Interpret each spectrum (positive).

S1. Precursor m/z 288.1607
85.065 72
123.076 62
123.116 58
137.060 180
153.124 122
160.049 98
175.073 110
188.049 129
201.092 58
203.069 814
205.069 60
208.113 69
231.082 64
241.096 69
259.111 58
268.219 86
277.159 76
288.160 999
The ion is C17H22NO3+. This scan alone may not settle the call. It comes off at 4.3 min.

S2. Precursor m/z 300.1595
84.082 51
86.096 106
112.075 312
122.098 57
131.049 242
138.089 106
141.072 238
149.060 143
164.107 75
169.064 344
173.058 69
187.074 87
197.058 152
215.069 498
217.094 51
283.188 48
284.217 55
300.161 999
The ion is C18H22NO3+. This scan alone may not settle the call. It comes off at 4.3 min.

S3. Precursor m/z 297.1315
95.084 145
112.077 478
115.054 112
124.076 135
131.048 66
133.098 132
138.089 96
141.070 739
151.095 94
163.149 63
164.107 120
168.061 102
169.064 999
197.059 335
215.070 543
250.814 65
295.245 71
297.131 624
Tentative composition C13H22NaO6+. This scan alone may not settle the call. (p = 0.79). It comes off at 4.3 min.
Candidates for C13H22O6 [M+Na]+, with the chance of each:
- 4,7-diacetyloxyheptyl acetate, CC(=O)OCCCC(CCCOC(C)=O)OC(C)=O: 0.25
- (4-acetyloxy-3-hydroxy-6-propyloxan-2-yl)methyl acetate, CCCC1CC(OC(C)=O)C(O)C(COC(C)=O)O1: 0.03
- something else: 0.72
Assigned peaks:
- m/z 297.131 C13H22NaO6+ precursor
- m/z 169.064 C12H9O+
- m/z 141.070 C11H9+
- m/z 131.048 C7H8NaO+
- m/z 115.054 C9H7+

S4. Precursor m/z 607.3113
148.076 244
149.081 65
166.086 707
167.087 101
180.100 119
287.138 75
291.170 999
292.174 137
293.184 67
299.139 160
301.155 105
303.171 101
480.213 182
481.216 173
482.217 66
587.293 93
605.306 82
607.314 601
Ion C33H43N4O7+, likely [M+H]+ of C33H42N4O7; structure open. (p = 0.74). It comes off at 4.2 min.
Assigned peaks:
- m/z 607.314 C33H43N4O7+ precursor
- m/z 480.213 C26H30N3O6+
- m/z 303.171 C17H23N2O3+
- m/z 301.155 C17H21N2O3+
- m/z 299.139 C17H19N2O3+
- m/z 291.170 C16H23N2O3+
- m/z 166.086 C9H12NO2+
- m/z 148.076 C9H10NO+

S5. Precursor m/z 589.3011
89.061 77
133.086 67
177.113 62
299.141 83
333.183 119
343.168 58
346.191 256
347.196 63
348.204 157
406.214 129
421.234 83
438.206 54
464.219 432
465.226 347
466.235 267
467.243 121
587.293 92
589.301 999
Ion C33H41N4O6+, likely [M+H]+ of C33H40N4O6; structure open. Likely class: Tetrapyrroles and derivatives. (p = 0.83). It comes off at 4.2 min.
Candidates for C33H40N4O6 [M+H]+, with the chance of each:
- CC=C1C(=CC2=NC(=Cc3[nH]c(CC4NC(=O)C(CC)=C4C)c(C)c3CCC(=O)O)C(CCC(=O)O)=C2C)NC(=O)C1C (in silico): 0.13
- something else: 0.87
Assigned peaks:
- m/z 589.301 C33H41N4O6+ precursor
- m/z 466.235 C26H32N3O5+
- m/z 438.206 C29H28NO3+
- m/z 421.234 C22H33N2O6+
- m/z 348.204 C19H28N2O4+•
- m/z 346.191 C22H24N3O+
- m/z 343.168 C22H21N3O+•
- m/z 333.183 C21H23N3O+•
- m/z 299.141 C20H17N3+•

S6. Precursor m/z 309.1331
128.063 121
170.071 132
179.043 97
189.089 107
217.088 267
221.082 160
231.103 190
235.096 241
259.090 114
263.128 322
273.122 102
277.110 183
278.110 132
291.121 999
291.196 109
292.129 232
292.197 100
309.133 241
Tentative composition C16H21O6+. It comes off at 4.2 min.

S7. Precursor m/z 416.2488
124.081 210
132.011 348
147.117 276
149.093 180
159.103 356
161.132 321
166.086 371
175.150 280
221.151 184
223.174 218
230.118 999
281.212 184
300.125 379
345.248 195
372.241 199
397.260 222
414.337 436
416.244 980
Small ions: 161.132 C12H17+, 147.117 C11H15+. It comes off at 4.3 min.

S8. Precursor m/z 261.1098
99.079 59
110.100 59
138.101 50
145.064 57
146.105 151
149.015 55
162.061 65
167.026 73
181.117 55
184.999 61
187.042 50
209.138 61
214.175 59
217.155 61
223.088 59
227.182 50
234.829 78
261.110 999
The ion is C13H18NaO4+. Another ion of the same compound would help confirm this. It comes off at 4.1 min.

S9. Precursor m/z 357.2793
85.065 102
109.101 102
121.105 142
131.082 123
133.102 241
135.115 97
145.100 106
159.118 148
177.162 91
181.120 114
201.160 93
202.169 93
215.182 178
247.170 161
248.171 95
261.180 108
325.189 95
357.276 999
Small ions: 159.118 C12H15+, 133.102 C10H13+, 131.082 C5H11N2O2+, 109.101 C8H13+, 85.065 C5H9O+. It comes off at 4.2 min.

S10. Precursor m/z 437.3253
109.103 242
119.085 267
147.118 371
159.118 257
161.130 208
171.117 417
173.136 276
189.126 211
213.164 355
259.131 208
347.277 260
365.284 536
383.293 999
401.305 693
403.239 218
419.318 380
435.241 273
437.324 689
The ion is C26H45O5+. It comes off at 4.3 min.

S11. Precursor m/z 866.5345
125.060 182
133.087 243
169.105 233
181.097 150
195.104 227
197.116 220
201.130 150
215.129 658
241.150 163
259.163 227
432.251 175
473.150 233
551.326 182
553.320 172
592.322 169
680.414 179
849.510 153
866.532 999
Tentative composition C39H80NO19+. This scan alone may not settle the call. It comes off at 4.1 min.

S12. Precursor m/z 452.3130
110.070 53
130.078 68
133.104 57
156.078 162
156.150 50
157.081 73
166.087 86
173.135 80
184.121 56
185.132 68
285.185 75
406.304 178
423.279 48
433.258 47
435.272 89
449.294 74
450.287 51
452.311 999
Tentative composition C27H43NNaO3+. Another ion of the same compound would help confirm this. It comes off at 4.1 min.

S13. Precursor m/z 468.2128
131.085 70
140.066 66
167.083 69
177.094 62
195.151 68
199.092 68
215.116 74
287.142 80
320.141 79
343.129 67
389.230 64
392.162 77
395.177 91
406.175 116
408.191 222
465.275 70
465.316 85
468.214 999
Tentative composition C25H30N3O6+. (p = 0.59). It comes off at 4.2 min.
Assigned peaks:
- m/z 468.214 C25H30N3O6+ precursor
- m/z 408.191 C23H26N3O4+ (loss of C2H4O2)
- m/z 406.175 C23H24N3O4+ (loss of C2H6O2)
- m/z 392.162 C22H22N3O4+ (loss of C3H8O2)
- m/z 343.129 C18H19N2O5+
- m/z 320.141 C21H20O3+•
- m/z 199.092 C5H15N2O6+
- m/z 131.085 C10H11+

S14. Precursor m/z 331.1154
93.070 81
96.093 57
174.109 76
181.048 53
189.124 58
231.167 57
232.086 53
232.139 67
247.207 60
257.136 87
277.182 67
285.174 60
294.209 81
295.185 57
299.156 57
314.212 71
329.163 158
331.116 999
Tentative composition C16H20NaO6+. It comes off at 4.2 min.

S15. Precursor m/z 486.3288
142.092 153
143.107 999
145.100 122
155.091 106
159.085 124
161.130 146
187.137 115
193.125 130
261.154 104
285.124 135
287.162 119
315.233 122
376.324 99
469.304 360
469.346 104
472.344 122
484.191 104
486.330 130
Tentative composition C22H48NO10+. This scan alone may not settle the call. It comes off at 4.3 min.

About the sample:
Organism or sample type: Homo sapiens
Acquired on: maXis
Study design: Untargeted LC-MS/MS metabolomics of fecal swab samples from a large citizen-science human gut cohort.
Clinical group: unhealthy (not otherwise specified)
Material: feces
Extract: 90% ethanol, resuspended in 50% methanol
Project: AmericanGut3K dataset
Tags: Fecal
